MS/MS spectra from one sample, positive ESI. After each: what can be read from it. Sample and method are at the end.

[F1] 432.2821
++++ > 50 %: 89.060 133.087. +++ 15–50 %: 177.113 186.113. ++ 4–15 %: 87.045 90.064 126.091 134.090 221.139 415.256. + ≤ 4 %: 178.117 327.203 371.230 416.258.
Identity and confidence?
[M+NH4]+ of C18H38O10, probably Nonaethylene glycol, OCCOCCOCCOCCOCCOCCOCCOCCOCCO. Estimated probability 0.87. It comes off at 3.0 min.
Peak formulas, by exact mass: 87.045 C4H7O2+ | 89.060 C4H9O2+ | 133.087 C6H13O3+ | 177.113 C8H17O4+ | 186.113 C9H16NO3+ | 221.139 C10H21O5+ | 415.256 C18H39O10+ (NH3 lost)
Chance of each structure for C18H38O10 [M+NH4]+: Nonaethylene glycol, OCCOCCOCCOCCOCCOCCOCCOCCOCCO 0.87 | other 0.13

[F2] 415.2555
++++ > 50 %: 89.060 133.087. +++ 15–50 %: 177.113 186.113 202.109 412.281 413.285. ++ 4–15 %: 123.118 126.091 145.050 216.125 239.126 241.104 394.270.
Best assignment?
[M+H]+ of C18H38O10, probably Nonaethylene glycol, OCCOCCOCCOCCOCCOCCOCCOCCOCCO. Likely class: Organooxygen compounds. Estimated probability 0.76. It comes off at 3.0 min.
Peak formulas, by exact mass: 89.060 C4H9O2+ | 123.118 C9H15+ | 133.087 C6H13O3+ | 145.050 C6H9O4+ | 177.113 C8H17O4+
Chance of each structure for C18H38O10 [M+H]+: Nonaethylene glycol, OCCOCCOCCOCCOCCOCCOCCOCCOCCO 0.76 | other 0.24

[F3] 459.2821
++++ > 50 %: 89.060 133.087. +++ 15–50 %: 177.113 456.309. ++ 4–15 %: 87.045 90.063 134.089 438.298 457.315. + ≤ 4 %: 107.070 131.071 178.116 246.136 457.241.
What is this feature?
[M+H]+ of C20H42O11, probably decaethylene glycol, OCCOCCOCCOCCOCCOCCOCCOCCOCCOCCO. Estimated probability 0.87. It comes off at 3.1 min.
Peak formulas, by exact mass: 87.045 C4H7O2+ | 89.060 C4H9O2+ | 133.087 C6H13O3+ | 177.113 C8H17O4+
Chance of each structure for C20H42O11 [M+H]+: decaethylene glycol, OCCOCCOCCOCCOCCOCCOCCOCCOCCOCCO 0.87 | other 0.13

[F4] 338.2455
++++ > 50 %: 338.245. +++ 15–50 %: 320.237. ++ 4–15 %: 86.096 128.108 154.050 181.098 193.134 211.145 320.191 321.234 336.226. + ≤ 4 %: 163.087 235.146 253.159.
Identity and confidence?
Tentative composition C18H32N3O3+. A better scan would help confirm this. It comes off at 3.1 min.

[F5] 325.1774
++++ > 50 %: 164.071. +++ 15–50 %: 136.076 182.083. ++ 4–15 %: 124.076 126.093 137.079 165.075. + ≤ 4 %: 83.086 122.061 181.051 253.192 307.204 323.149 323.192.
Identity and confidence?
Tentative composition C16H25N2O5+. The call may need more than this one scan. Estimated probability 0.63. It comes off at 3.2 min.
Peak formulas, by exact mass: 124.076 C7H10NO+ | 126.093 C7H12NO+ (C9H13NO4 lost) | 136.076 C8H10NO+ (C8H15NO4 lost) | 164.071 C9H10NO2+ (C7H15NO3 lost) | 182.083 C9H12NO3+ (C7H13NO2 lost)

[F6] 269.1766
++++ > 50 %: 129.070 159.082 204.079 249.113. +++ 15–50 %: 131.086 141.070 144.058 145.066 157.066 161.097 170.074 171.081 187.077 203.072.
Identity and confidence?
No confident formula. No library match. It comes off at 3.3 min.

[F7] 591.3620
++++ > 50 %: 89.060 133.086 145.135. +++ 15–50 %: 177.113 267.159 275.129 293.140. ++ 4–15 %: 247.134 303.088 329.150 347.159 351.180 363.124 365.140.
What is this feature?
[M+H]+ of C26H54O14, probably HO-PEG13-OH, OCCOCCOCCOCCOCCOCCOCCOCCOCCOCCOCCOCCOCCO. Likely class: Organooxygen compounds. Estimated probability 0.85. It comes off at 3.4 min.
Peak formulas, by exact mass: 89.060 C4H9O2+ | 133.086 C6H13O3+ | 177.113 C8H17O4+ | 247.134 C15H19O3+ | 267.159 C15H23O4+ | 275.129 C16H19O4+ | 293.140 C16H21O5+
Chance of each structure for C26H54O14 [M+H]+: HO-PEG13-OH, OCCOCCOCCOCCOCCOCCOCCOCCOCCOCCOCCOCCOCCO 0.85 | other 0.15

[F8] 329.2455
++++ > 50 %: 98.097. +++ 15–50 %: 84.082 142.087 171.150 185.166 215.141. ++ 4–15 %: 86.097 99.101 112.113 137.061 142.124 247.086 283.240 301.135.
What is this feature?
Tentative composition C17H33N2O4+. Estimated probability 0.54. It comes off at 3.4 min.
Peak formulas, by exact mass: 84.082 C5H10N+ | 86.097 C5H12N+ | 98.097 C6H12N+ | 112.113 C7H14N+ | 137.061 C8H9O2+ (C9H24N2O2 lost) | 142.087 C7H12NO2+ (C10H21NO2 lost) | 142.124 C8H16NO+ (C9H17NO3 lost) | 171.150 C9H19N2O+ (C8H14O3 lost) | 185.166 C10H21N2O+ (C7H12O3 lost) | 215.141 C10H19N2O3+ (C7H14O lost) | 283.240 C16H31N2O2+ (CH2O2 lost)

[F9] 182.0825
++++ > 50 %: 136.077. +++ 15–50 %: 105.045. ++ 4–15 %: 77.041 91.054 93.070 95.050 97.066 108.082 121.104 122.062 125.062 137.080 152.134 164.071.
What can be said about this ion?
Likely formula C9H11NO3 ([M+H]+, ion C9H12NO3+). Estimated probability 0.85. It comes off at 3.4 min.
Peak formulas, by exact mass: 91.054 C7H7+ (C2H5NO3 lost) | 93.070 C7H9+ (C2H3NO3 lost) | 95.050 C6H7O+ (C3H5NO2 lost) | 108.082 C7H10N+ (C2H2O3 lost) | 136.077 C8H10NO+ (CH2O2 lost) | 164.071 C9H10NO2+ (H2O lost)

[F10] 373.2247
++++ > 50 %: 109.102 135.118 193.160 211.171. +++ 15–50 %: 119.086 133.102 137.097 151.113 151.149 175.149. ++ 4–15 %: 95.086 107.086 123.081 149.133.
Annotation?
Likely formula C19H32O7 ([M+H]+, ion C19H33O7+). Estimated probability 0.98. It comes off at 3.5 min.
Peak formulas, by exact mass: 95.086 C7H11+ | 107.086 C8H11+ | 109.102 C8H13+ | 119.086 C9H11+ | 123.081 C8H11O+ | 133.102 C10H13+ | 135.118 C10H15+ | 137.097 C9H13O+ | 149.133 C11H17+ | 151.113 C10H15O+ | 151.149 C11H19+ | 175.149 C13H19+ (C6H14O7 lost) | 193.160 C13H21O+ (C6H12O6 lost) | 211.171 C13H23O2+ (C6H10O5 lost)
Chance of each structure for C19H32O7 [M+H]+: CC1=CC(=O)CC(C)(C)C1CCC(C)OC1OC(CO)C(O)C(O)C1O 0.12 | other 0.88

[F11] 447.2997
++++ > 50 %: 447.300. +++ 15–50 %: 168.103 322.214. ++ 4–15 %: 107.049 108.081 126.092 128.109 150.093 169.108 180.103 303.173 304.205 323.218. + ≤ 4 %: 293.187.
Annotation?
Tentative composition C24H39N4O4+. Estimated probability 0.78. It comes off at 3.6 min.
Peak formulas, by exact mass: 107.049 C7H7O+ | 108.081 C7H10N+ | 126.092 C7H12NO+ | 150.093 C9H12NO+ | 168.103 C9H14NO2+ | 180.103 C10H14NO2+ | 293.187 C16H25N2O3+ (C8H14N2O lost) | 303.173 C17H23N2O3+ (C7H16N2O lost) | 322.214 C17H28N3O3+ (C7H11NO lost) | 447.300 C24H39N4O4+ precursor

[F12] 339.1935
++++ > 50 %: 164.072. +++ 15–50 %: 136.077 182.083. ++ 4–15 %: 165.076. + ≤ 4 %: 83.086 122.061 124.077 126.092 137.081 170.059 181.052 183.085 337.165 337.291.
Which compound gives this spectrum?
Low-mass fragments fit 136.077 C8H10NO+. Commonly read as 136.077 (tyrosine immonium), though other structures fit. Ranked ion formulas (unconfirmed): C17H27N2O5+ (score 0.19, explains 91%). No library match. It comes off at 3.6 min.

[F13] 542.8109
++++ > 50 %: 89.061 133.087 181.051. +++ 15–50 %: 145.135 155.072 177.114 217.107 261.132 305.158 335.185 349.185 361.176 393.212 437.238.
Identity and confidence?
Low-mass fragments fit 89.061 C4H9O2+. Commonly read as 89.061 (polyethylene glycol unit), though other structures fit. No confident formula. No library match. It comes off at 3.7 min.

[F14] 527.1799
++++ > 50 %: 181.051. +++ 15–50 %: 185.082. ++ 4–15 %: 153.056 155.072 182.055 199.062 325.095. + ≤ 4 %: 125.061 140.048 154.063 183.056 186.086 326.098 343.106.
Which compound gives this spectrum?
[M+H]+ of C24H30O13; a weak lead is COc1cc(C(=O)OCC2OC(Oc3cc(OC)c(OC)c(OC)c3)C(O)C(O)C2O)cc(OC)c1O or something close to it. Likely class: Tannins. Estimated probability 0.53. It comes off at 3.7 min.
Peak formulas, by exact mass: 153.056 C8H9O3+ | 155.072 C8H11O3+ | 181.051 C9H9O4+ | 185.082 C9H13O4+ | 199.062 C9H11O5+ | 325.095 C15H17O8+
Chance of each structure for C24H30O13 [M+H]+: COc1cc(C(=O)OCC2OC(Oc3cc(OC)c(OC)c(OC)c3)C(O)C(O)C2O)cc(OC)c1O 0.12 | COc1cc(OC)c(OC2OC(COC(=O)c3cc(OC)c(O)c(OC)c3)C(O)C(O)C2O)c(OC)c1 (in silico) 0.04 | other 0.84

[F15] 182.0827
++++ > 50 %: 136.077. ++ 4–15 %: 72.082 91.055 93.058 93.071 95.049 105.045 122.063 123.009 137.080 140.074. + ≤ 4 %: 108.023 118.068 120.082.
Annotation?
Likely formula C9H11NO3 ([M+H]+, ion C9H12NO3+). Likely class: Carboxylic acids and derivatives. Estimated probability 0.88. It comes off at 3.7 min.
Peak formulas, by exact mass: 91.055 C7H7+ (C2H5NO3 lost) | 95.049 C6H7O+ (C3H5NO2 lost) | 136.077 C8H10NO+ (CH2O2 lost)
Chance of each structure for C9H11NO3 [M+H]+: Tyrosine, NC(Cc1ccc(O)cc1)C(=O)O 0.24 | 3-Hydroxyphenylalanine, NC(Cc1cccc(O)c1)C(=O)O 0.04 | other 0.72

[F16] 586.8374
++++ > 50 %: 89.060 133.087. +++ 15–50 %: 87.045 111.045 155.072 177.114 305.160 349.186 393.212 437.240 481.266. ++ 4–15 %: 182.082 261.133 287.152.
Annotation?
Low-mass fragments fit 133.087 C6H13O3+, 111.045 C6H7O2+, 89.060 C4H9O2+, 87.045 C4H7O2+. Commonly read as 133.087 (polyethylene glycol unit), 89.060 (polyethylene glycol unit), though other structures fit. No confident formula. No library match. It comes off at 3.8 min.

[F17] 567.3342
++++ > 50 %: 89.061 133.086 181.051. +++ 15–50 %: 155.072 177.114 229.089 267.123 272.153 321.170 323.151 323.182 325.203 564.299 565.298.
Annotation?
Low-mass fragments fit 89.061 C4H9O2+. Commonly read as 89.061 (polyethylene glycol unit), though other structures fit. No confident formula. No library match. It comes off at 3.8 min.

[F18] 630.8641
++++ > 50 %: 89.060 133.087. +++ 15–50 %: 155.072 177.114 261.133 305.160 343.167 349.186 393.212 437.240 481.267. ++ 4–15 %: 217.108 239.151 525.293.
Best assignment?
Low-mass fragments fit 155.072 C8H11O3+, 133.087 C6H13O3+, 89.060 C4H9O2+. Commonly read as 133.087 (polyethylene glycol unit), 89.060 (polyethylene glycol unit), though other structures fit. No confident formula. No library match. It comes off at 3.8 min.

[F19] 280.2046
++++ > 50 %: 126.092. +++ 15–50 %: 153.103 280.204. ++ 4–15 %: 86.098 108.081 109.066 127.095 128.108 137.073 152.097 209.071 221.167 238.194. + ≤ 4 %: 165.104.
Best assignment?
Mass differences fit C2H2O to 238.194. Low-mass fragments fit 153.103 C8H13N2O+, 128.108 C7H14NO+, 126.092 C7H12NO+, 86.098 C5H12N+. No confident formula. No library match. It comes off at 3.8 min.

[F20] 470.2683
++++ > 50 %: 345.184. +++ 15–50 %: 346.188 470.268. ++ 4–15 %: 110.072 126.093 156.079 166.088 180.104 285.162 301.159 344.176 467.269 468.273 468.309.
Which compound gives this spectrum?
Low-mass fragments fit 166.088 C9H12NO2+, 126.093 C7H12NO+. No confident formula. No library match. It comes off at 3.9 min.

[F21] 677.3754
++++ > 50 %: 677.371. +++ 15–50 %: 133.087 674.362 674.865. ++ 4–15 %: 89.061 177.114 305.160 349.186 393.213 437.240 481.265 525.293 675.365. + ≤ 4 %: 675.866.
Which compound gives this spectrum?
Low-mass fragments fit 133.087 C6H13O3+, 89.061 C4H9O2+. Commonly read as 133.087 (polyethylene glycol unit), 89.061 (polyethylene glycol unit), though other structures fit. No confident formula. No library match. It comes off at 3.9 min.

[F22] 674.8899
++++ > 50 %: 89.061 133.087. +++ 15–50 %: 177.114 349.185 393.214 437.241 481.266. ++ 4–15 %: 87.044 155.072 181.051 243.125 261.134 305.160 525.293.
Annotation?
Low-mass fragments fit 133.087 C6H13O3+, 89.061 C4H9O2+, 87.044 C4H7O2+. Commonly read as 133.087 (polyethylene glycol unit), 89.061 (polyethylene glycol unit), though other structures fit. No confident formula. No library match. It comes off at 3.9 min.

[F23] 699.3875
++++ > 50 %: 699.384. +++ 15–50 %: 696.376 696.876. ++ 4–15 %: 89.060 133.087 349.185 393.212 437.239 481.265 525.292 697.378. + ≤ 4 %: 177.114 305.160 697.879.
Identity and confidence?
Low-mass fragments fit 133.087 C6H13O3+, 89.060 C4H9O2+. Commonly read as 133.087 (polyethylene glycol unit), 89.060 (polyethylene glycol unit), though other structures fit. No confident formula. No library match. It comes off at 3.9 min.

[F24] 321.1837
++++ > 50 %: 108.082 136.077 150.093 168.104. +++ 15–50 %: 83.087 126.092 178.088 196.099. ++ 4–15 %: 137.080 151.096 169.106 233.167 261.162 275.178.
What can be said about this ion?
Likely formula C17H24N2O4 ([M+H]+, ion C17H25N2O4+). A better scan would help confirm this. Estimated probability 0.73. It comes off at 3.9 min.
Peak formulas, by exact mass: 83.087 C6H11+ | 108.082 C7H10N+ | 126.092 C7H12NO+ (C10H13NO3 lost) | 136.077 C8H10NO+ (C9H15NO3 lost) | 150.093 C9H12NO+ (C8H13NO3 lost) | 168.104 C9H14NO2+ (C8H11NO2 lost) | 233.167 C14H21N2O+ (C3H4O3 lost) | 261.162 C15H21N2O2+ (C2H4O2 lost) | 275.178 C16H23N2O2+ (CH2O2 lost)

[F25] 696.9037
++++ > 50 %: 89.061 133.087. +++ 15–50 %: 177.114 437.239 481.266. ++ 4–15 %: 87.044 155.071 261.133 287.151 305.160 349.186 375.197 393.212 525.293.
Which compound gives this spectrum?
Low-mass fragments fit 155.071 C8H11O3+, 133.087 C6H13O3+, 89.061 C4H9O2+, 87.044 C4H7O2+. Commonly read as 133.087 (polyethylene glycol unit), 89.061 (polyethylene glycol unit), though other structures fit. No confident formula. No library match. It comes off at 3.9 min.

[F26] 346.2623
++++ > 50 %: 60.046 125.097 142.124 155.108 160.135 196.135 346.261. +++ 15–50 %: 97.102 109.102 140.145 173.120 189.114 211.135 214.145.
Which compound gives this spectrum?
Low-mass fragments fit 155.108 C9H15O2+, 142.124 C8H16NO+, 140.145 C9H18N+, 125.097 C8H13O+, 109.102 C8H13+, 97.102 C7H13+. No confident formula. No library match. It comes off at 4.0 min.

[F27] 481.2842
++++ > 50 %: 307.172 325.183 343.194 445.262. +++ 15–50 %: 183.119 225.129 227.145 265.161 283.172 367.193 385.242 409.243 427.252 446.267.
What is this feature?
Tentative composition C26H41O8+. A better scan would help confirm this. It comes off at 4.1 min.

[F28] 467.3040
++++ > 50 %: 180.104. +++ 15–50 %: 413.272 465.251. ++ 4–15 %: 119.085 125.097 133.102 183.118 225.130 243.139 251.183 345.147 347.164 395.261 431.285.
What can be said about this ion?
Mass differences fit 2 H2O to 431.285, 3 H2O to 413.272. Low-mass fragments fit 133.102 C10H13+, 125.097 C8H13O+, 119.085 C9H11+. No confident formula. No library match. It comes off at 4.1 min.

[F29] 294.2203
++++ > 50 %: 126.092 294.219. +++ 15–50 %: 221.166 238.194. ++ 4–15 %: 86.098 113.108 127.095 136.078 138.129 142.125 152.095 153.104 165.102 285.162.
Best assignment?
Low-mass fragments fit 138.129 C9H16N+, 126.092 C7H12NO+, 86.098 C5H12N+. No confident formula. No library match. It comes off at 4.1 min.

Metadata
Organism or sample type: Homo sapiens
Acquired on: impact
Sample: material: Urine; method: C18 RP-UHPLC, positive mode, Bruker Maxis Impact
Data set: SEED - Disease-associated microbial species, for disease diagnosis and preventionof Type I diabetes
Keywords: SEED Grants, GNPS, Metabolomics, Type 1 Diabetes
